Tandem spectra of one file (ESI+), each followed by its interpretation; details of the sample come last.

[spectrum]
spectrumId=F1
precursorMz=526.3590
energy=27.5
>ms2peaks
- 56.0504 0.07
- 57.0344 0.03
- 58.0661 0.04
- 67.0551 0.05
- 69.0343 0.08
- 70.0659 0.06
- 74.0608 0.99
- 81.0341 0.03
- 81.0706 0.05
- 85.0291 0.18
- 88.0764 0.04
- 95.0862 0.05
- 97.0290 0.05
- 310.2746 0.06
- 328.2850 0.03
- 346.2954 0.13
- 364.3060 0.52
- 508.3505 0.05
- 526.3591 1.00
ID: Mass differences fit C6H10O5 to 364.3060, C6H12O6 to 346.2954.

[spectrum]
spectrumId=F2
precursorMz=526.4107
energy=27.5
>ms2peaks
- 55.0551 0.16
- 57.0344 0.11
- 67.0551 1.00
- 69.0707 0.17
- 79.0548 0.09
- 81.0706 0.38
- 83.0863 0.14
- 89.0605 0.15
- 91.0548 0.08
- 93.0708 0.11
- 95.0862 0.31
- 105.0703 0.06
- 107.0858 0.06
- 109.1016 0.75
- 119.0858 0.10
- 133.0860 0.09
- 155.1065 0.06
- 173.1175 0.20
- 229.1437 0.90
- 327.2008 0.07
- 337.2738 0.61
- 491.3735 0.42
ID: Ion formula probably C30H56NO6+.
Peaks:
55.0551 C4H7+
57.0344 C3H5O+
67.0551 C5H7+
69.0707 C5H9+
79.0548 C6H7+
81.0706 C6H9+
83.0863 C6H11+
91.0548 C7H7+
93.0708 C7H9+
95.0862 C7H11+
105.0703 C8H9+
107.0858 C8H11+
109.1016 C8H13+
119.0858 C9H11+
155.1065 C9H15O2+
173.1175 C9H17O3+
229.1437 C12H21O4+
337.2738 C21H37O3+
491.3735 C30H51O5+

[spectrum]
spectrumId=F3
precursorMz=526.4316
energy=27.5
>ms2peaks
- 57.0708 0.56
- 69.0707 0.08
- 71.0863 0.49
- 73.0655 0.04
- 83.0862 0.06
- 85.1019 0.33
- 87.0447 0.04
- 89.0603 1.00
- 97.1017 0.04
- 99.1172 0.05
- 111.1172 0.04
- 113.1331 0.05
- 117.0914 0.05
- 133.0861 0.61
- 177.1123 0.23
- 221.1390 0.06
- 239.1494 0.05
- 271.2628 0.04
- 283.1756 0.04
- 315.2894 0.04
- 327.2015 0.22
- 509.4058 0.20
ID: [M+NH4]+ of C27H56O8; a weak lead is CCCCCCCCCCCCCOCCOCCOCCOCCOCCOCCOCCO or something close to it. Likely class: Organooxygen compounds.
Possible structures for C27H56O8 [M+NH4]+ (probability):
CCCCCCCCCCCCCOCCOCCOCCOCCOCCOCCOCCO 0.68
CC(C)CCCCCCCCCCOCCOCCOCCOCCOCCOCCOCCO 0.04
something else 0.28
Peaks:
57.0708 C4H9+
69.0707 C5H9+
71.0863 C5H11+
73.0655 C4H9O+
83.0862 C6H11+
85.1019 C6H13+
97.1017 C7H13+
99.1172 C7H15+
111.1172 C8H15+
113.1331 C8H17+
117.0914 C6H13O2+
239.1494 C10H23O6+
271.2628 C17H35O2+
327.2015 C14H31O8+
509.4058 C27H57O8+

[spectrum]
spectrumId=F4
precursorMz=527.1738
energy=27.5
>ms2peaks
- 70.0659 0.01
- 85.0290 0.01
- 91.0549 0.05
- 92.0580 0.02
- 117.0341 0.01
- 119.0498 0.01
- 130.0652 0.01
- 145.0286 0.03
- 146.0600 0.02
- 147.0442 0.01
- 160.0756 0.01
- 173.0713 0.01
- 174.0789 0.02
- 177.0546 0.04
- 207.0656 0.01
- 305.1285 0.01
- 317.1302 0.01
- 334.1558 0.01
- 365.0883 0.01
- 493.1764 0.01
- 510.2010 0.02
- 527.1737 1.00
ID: Low-mass fragments fit 160.0756 C10H10NO+, 146.0600 C9H8NO+, 130.0652 C9H8N+, 91.0549 C7H7+, 85.0290 C4H5O2+.

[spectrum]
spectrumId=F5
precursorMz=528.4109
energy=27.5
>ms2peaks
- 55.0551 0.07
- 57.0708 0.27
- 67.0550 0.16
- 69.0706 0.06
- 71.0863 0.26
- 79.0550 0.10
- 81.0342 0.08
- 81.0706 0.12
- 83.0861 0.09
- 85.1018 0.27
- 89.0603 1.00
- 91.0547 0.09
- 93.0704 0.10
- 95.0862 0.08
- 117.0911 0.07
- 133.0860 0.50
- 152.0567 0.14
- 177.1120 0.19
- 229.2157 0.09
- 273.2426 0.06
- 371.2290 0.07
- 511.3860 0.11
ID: [M+NH4]+ of C26H54O9; a weak lead is CCCCCCCCCCOCCOCCOCCOCCOCCOCCOCCOCCO or something close to it. Likely class: Organooxygen compounds.
Possible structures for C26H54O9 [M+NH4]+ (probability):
CCCCCCCCCCOCCOCCOCCOCCOCCOCCOCCOCCO 0.68
something else 0.32
Peaks:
55.0551 C4H7+
57.0708 C4H9+
67.0550 C5H7+
69.0706 C5H9+
71.0863 C5H11+
79.0550 C6H7+
81.0342 C5H5O+
81.0706 C6H9+
83.0861 C6H11+
85.1018 C6H13+
89.0603 C4H9O2+
91.0547 C7H7+
93.0704 C7H9+
95.0862 C7H11+
117.0911 C6H13O2+
133.0860 C6H13O3+
177.1120 C8H17O4+
229.2157 C14H29O2+
273.2426 C16H33O3+
371.2290 C16H35O9+
511.3860 C26H55O9+

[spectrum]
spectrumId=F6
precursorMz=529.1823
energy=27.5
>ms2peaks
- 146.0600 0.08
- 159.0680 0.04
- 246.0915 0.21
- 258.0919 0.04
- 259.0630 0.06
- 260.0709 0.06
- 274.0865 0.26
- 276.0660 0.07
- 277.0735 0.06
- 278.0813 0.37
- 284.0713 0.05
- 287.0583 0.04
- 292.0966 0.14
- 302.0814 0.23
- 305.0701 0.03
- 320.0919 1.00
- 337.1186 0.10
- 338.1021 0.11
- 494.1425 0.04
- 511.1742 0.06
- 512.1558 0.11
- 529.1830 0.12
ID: Formula candidates: C26H29N2O10+ (score 0.83, explains 94%). Top candidate: [M+H]+ of C26H28N2O10. Assuming C26H29N2O10+: main product ions: 512.1558 C26H26NO10+, 338.1021 C19H16NO5+, 337.1186 C19H17N2O4+, 320.0919 C19H14NO4+, 302.0814 C19H12NO3+, 292.0966 C18H14NO3+, 284.0713 C19H10NO2+, 278.0813 C17H12NO3+, 276.0660 C17H10NO3+, 274.0865 C18H12NO2+, 260.0709 C17H10NO2+, 246.0915 C17H12NO+, 146.0600 C9H8NO+. Mass differences fit NH3 to 512.1558.

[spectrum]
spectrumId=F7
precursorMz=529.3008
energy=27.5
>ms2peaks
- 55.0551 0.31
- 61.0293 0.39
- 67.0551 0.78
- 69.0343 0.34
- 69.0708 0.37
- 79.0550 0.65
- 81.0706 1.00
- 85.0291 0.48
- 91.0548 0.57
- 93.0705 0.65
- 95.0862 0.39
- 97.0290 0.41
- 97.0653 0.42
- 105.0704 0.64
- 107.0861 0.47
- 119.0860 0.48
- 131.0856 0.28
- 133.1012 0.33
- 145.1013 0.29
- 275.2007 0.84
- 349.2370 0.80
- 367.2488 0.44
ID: Likely formula C27H44O10 ([M+H]+, ion C27H45O10+). Likely class: Fatty Acyls.
Peaks:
55.0551 C4H7+
61.0293 C2H5O2+
67.0551 C5H7+
69.0343 C4H5O+
69.0708 C5H9+
79.0550 C6H7+
81.0706 C6H9+
85.0291 C4H5O2+
91.0548 C7H7+
93.0705 C7H9+
95.0862 C7H11+
97.0290 C5H5O2+
97.0653 C6H9O+
105.0704 C8H9+
107.0861 C8H11+
119.0860 C9H11+
131.0856 C10H11+
133.1012 C10H13+
145.1013 C11H13+
275.2007 C18H27O2+
349.2370 C21H33O4+
367.2488 C21H35O5+

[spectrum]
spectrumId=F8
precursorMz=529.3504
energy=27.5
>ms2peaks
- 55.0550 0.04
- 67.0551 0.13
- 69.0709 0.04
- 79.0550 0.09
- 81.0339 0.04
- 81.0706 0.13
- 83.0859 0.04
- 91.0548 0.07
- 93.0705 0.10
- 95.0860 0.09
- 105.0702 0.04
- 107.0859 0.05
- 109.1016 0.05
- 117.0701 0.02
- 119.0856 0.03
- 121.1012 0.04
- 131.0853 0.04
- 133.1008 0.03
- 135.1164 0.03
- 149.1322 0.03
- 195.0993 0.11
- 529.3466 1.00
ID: Low-mass fragments fit 131.0853 C10H11+, 121.1012 C9H13+, 119.0856 C9H11+, 117.0701 C9H9+, 109.1016 C8H13+, 107.0859 C8H11+, 105.0702 C8H9+, 95.0860 C7H11+, 93.0705 C7H9+, 91.0548 C7H7+, 83.0859 C6H11+, 81.0339 C5H5O+.

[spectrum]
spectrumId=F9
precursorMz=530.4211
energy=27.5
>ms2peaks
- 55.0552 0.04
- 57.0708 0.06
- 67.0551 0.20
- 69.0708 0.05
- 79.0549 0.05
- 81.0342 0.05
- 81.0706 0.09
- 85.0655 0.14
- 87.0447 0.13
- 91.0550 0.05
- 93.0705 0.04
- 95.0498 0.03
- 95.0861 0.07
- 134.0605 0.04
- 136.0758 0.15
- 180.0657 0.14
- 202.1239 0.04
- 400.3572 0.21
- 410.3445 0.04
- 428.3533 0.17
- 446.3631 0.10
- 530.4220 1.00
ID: Ion formula probably C33H56NO4+.
Peaks:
55.0552 C4H7+
57.0708 C4H9+
67.0551 C5H7+
69.0708 C5H9+
79.0549 C6H7+
81.0342 C5H5O+
81.0706 C6H9+
85.0655 C5H9O+
87.0447 C4H7O2+
91.0550 C7H7+
93.0705 C7H9+
95.0498 C6H7O+
95.0861 C7H11+
134.0605 C8H8NO+
136.0758 C8H10NO+
180.0657 C9H10NO3+
202.1239 C13H16NO+
400.3572 C27H46NO+
428.3533 C28H46NO2+
446.3631 C28H48NO3+
530.4220 C33H56NO4+ precursor

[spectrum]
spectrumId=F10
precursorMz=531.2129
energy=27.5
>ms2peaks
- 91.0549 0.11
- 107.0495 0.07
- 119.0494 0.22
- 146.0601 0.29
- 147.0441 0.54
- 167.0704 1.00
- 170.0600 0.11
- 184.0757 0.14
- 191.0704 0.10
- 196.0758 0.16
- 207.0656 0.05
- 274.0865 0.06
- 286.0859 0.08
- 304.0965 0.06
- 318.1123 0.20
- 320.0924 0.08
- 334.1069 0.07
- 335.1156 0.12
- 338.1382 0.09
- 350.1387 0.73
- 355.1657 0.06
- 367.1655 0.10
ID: Likely formula C30H30N2O7 ([M+H]+, ion C30H31N2O7+).
Peaks:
91.0549 C7H7+
107.0495 C7H7O+
119.0494 C8H7O+
146.0601 C9H8NO+
147.0441 C9H7O2+
167.0704 C9H11O3+
170.0600 C11H8NO+
184.0757 C12H10NO+
191.0704 C11H11O3+
196.0758 C13H10NO+
207.0656 C11H11O4+
274.0865 C18H12NO2+
286.0859 C19H12NO2+
304.0965 C19H14NO3+
318.1123 C20H16NO3+
320.0924 C19H14NO4+
335.1156 C20H17NO4+•
350.1387 C21H20NO4+
355.1657 C20H23N2O4+
367.1655 C21H23N2O4+

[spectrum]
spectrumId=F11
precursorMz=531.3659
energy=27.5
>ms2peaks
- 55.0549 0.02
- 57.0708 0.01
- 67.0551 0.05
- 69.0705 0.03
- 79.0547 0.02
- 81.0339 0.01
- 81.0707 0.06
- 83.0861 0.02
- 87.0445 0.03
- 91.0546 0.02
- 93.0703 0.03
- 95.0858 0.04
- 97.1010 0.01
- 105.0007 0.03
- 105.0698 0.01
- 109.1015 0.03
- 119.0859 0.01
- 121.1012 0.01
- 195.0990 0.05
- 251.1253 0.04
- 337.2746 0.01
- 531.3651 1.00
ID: Ion formula probably C30H52NaO6+.
Peaks:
55.0549 C4H7+
57.0708 C4H9+
67.0551 C5H7+
69.0705 C5H9+
79.0547 C6H7+
81.0339 C5H5O+
81.0707 C6H9+
83.0861 C6H11+
87.0445 C4H7O2+
91.0546 C7H7+
93.0703 C7H9+
95.0858 C7H11+
97.1010 C7H13+
105.0698 C8H9+
109.1015 C8H13+
119.0859 C9H11+
121.1012 C9H13+
195.0990 C9H16NaO3+
251.1253 C12H20NaO4+
337.2746 C21H37O3+
531.3651 C30H52NaO6+ precursor

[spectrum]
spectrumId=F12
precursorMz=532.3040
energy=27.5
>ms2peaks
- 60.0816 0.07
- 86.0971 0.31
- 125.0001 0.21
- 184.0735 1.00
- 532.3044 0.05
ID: A weak lead: PC 18:3, C26H46NO8P, [M+H]+.
Peaks:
60.0816 C3H10N+
86.0971 C5H12N+
125.0001 C2H6O4P+
184.0735 C5H15NO4P+
532.3044 C26H47NO8P+ precursor

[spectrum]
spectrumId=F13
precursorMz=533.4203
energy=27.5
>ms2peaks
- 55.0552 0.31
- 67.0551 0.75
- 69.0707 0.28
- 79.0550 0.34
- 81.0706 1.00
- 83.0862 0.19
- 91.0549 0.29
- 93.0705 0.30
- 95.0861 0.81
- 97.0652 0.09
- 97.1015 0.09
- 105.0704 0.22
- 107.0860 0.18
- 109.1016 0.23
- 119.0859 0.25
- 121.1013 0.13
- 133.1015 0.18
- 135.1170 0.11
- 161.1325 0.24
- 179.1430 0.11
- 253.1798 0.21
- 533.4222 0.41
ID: Ion formula probably C33H57O5+.
Peaks:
55.0552 C4H7+
67.0551 C5H7+
69.0707 C5H9+
79.0550 C6H7+
81.0706 C6H9+
83.0862 C6H11+
91.0549 C7H7+
93.0705 C7H9+
95.0861 C7H11+
97.0652 C6H9O+
97.1015 C7H13+
105.0704 C8H9+
107.0860 C8H11+
109.1016 C8H13+
119.0859 C9H11+
121.1013 C9H13+
133.1015 C10H13+
135.1170 C10H15+
161.1325 C12H17+
179.1430 C12H19O+
253.1798 C15H25O3+
533.4222 C33H57O5+ precursor

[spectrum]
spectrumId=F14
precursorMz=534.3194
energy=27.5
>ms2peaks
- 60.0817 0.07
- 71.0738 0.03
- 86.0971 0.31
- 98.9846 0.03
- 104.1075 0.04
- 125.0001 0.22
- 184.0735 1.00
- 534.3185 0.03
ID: Likely the lipid PC 18:2 (C26H48NO8P, [M+H]+).
Peaks:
60.0817 C3H10N+
86.0971 C5H12N+
125.0001 C2H6O4P+
184.0735 C5H15NO4P+
534.3185 C26H49NO8P+ precursor

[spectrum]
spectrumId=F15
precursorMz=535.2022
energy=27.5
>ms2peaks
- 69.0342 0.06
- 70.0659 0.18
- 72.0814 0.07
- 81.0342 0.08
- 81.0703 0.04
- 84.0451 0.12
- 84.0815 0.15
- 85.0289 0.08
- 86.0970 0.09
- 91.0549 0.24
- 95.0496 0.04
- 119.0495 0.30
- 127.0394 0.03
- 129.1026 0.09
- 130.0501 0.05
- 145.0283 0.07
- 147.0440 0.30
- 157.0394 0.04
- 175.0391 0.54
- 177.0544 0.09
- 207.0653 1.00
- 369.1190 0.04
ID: Low-mass fragments fit 129.1026 C6H13N2O+, 91.0549 C7H7+, 86.0970 C5H12N+, 85.0289 C4H5O2+, 72.0814 C4H10N+.

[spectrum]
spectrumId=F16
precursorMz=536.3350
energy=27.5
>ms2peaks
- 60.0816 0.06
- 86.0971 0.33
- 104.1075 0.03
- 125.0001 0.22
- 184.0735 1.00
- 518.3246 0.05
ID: Likely formula C26H50NO8P ([M+H]+, ion C26H51NO8P+). Likely class: Glycerophospholipids.
Peaks:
60.0816 C3H10N+
86.0971 C5H12N+
125.0001 C2H6O4P+
184.0735 C5H15NO4P+
518.3246 C26H49NO7P+

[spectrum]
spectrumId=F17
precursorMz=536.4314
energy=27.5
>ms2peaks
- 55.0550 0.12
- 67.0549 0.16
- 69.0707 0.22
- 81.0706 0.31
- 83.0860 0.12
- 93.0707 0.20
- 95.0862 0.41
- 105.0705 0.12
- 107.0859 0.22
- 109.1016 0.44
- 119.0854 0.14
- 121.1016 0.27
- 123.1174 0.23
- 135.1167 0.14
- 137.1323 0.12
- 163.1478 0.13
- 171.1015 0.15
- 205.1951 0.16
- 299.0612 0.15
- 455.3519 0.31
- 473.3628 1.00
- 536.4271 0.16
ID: Likely formula C32H54O5 ([M+NH4]+, ion C32H58NO5+).
Peaks:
55.0550 C4H7+
67.0549 C5H7+
69.0707 C5H9+
81.0706 C6H9+
83.0860 C6H11+
93.0707 C7H9+
95.0862 C7H11+
105.0705 C8H9+
107.0859 C8H11+
109.1016 C8H13+
119.0854 C9H11+
121.1016 C9H13+
123.1174 C9H15+
135.1167 C10H15+
137.1323 C10H17+
163.1478 C12H19+
171.1015 C9H15O3+
205.1951 C15H25+
455.3519 C30H47O3+
473.3628 C30H49O4+
536.4271 C32H58NO5+ precursor

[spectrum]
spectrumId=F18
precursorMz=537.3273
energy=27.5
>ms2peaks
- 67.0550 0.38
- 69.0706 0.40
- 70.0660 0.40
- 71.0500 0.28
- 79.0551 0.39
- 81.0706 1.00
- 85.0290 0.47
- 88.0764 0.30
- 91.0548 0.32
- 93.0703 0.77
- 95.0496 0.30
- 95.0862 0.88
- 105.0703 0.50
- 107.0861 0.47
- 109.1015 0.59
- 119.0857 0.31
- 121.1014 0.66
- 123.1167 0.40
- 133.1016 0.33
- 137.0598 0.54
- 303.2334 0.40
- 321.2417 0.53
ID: Low-mass fragments fit 133.1016 C10H13+, 123.1167 C9H15+, 121.1014 C9H13+, 119.0857 C9H11+, 109.1015 C8H13+, 107.0861 C8H11+, 105.0703 C8H9+, 95.0862 C7H11+, 95.0496 C6H7O+, 93.0703 C7H9+, 91.0548 C7H7+, 85.0290 C4H5O2+.

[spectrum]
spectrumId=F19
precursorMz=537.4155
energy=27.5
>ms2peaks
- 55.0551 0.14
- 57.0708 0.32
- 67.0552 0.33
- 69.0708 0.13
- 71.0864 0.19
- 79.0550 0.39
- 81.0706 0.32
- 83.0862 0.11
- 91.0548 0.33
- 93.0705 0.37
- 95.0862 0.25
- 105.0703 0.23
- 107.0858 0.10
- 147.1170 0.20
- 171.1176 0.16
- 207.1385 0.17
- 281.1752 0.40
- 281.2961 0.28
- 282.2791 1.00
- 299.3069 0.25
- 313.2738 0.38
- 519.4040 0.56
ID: Ion formula probably C32H57O6+.
Peaks:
55.0551 C4H7+
57.0708 C4H9+
67.0552 C5H7+
69.0708 C5H9+
71.0864 C5H11+
79.0550 C6H7+
81.0706 C6H9+
83.0862 C6H11+
91.0548 C7H7+
93.0705 C7H9+
95.0862 C7H11+
105.0703 C8H9+
107.0858 C8H11+
147.1170 C11H15+
171.1176 C13H15+
207.1385 C13H19O2+
281.1752 C16H25O4+
313.2738 C19H37O3+
519.4040 C32H55O5+

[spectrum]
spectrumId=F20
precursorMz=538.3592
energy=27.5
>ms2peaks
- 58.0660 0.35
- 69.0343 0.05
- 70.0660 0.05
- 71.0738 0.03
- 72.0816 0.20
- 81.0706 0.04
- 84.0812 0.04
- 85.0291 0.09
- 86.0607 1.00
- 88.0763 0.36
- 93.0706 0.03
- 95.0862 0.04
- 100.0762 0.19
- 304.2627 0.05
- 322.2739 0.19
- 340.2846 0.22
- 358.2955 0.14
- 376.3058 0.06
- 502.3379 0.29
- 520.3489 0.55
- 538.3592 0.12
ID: Ion formula probably C26H52NO10+.
Possible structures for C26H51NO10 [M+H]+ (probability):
CCCCCCCCCCCCCCNC1C(CO)OC(OC2OC(CO)C(O)C(O)C2O)C(O)C1O 0.14
CCCCCCCCCCCCCCNC1C(O)OC(CO)C(OC2OC(CO)C(O)C(O)C2O)C1O 0.06
CCCCCCCCCCCCCCNC(=O)C(O)C(O)C(CCO)OC1OC(CO)C(O)C(O)C1O 0.05
something else 0.75
Peaks:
58.0660 C3H8N+
69.0343 C4H5O+
70.0660 C4H8N+
72.0816 C4H10N+
81.0706 C6H9+
85.0291 C4H5O2+
86.0607 C4H8NO+
88.0763 C4H10NO+
100.0762 C5H10NO+
340.2846 C20H38NO3+
358.2955 C20H40NO4+
376.3058 C20H42NO5+
502.3379 C26H48NO8+
520.3489 C26H50NO9+
538.3592 C26H52NO10+ precursor

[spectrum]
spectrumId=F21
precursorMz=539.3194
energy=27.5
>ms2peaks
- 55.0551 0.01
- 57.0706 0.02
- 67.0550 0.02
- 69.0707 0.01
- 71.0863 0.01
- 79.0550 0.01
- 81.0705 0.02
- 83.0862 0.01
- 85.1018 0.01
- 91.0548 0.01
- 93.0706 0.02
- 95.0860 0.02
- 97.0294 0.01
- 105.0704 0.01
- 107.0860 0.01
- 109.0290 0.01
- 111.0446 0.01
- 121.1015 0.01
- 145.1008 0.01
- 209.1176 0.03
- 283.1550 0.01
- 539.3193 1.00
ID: Formula candidates: C27H48NaO9+ (score 0.14, explains 59%). Low-mass fragments fit 121.1015 C9H13+, 111.0446 C6H7O2+, 109.0290 C6H5O2+, 107.0860 C8H11+, 105.0704 C8H9+, 95.0860 C7H11+, 91.0548 C7H7+, 85.1018 C6H13+, 83.0862 C6H11+, 81.0705 C6H9+.

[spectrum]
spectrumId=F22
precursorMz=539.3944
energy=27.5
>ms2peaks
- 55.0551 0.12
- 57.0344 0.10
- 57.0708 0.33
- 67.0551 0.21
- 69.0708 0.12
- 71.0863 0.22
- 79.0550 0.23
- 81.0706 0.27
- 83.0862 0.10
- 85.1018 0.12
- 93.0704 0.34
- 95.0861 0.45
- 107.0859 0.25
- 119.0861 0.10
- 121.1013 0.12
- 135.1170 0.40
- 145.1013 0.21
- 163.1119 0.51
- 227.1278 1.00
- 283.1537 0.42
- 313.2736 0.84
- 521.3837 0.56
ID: Ion formula probably C31H55O7+.
Peaks:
55.0551 C4H7+
57.0344 C3H5O+
57.0708 C4H9+
67.0551 C5H7+
69.0708 C5H9+
71.0863 C5H11+
79.0550 C6H7+
81.0706 C6H9+
83.0862 C6H11+
85.1018 C6H13+
93.0704 C7H9+
95.0861 C7H11+
107.0859 C8H11+
119.0861 C9H11+
121.1013 C9H13+
135.1170 C10H15+
145.1013 C11H13+
163.1119 C11H15O+
227.1278 C12H19O4+
283.1537 C15H23O5+
313.2736 C19H37O3+
521.3837 C31H53O6+

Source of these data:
Species named by the depositors: Phyllostachys edulis
Instrument: Q Exactive
Title: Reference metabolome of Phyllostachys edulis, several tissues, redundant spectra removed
